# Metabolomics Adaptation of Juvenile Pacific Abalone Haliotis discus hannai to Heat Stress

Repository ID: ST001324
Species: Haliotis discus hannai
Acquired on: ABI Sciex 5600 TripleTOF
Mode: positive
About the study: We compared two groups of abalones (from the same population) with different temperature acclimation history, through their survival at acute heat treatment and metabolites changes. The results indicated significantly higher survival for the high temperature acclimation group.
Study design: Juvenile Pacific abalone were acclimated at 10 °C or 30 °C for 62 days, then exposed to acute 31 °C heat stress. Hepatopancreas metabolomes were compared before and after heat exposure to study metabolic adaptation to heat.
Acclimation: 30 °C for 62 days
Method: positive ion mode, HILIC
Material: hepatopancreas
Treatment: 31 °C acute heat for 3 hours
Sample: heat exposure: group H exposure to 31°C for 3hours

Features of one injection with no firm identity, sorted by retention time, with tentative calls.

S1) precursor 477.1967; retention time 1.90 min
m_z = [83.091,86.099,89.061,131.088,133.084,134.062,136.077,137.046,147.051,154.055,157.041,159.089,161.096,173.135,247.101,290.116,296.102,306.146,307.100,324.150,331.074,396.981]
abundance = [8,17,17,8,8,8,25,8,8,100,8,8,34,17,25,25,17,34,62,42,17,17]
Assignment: Fragments with one fitting formula: 89.061 C4H9O2+, 86.099 C5H12N+.

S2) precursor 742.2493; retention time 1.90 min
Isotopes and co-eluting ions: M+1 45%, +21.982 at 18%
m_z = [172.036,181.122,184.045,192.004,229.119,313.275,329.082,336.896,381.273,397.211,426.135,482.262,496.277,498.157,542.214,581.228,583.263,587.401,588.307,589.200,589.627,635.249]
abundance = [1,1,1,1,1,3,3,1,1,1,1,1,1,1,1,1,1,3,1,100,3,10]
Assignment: Candidate ion formulas, none certain: C33H44NO18+, score 0.16; C40H40NO13+, score 0.14.

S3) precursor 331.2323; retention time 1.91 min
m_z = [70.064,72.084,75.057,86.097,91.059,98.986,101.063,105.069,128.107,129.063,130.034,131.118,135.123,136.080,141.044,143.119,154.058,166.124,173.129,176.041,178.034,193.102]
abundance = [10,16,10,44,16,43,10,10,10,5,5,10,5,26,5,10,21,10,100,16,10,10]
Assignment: Fragments with one fitting formula: 86.097 C5H12N+, 75.057 C2H7N2O+, 70.064 C4H8N+.
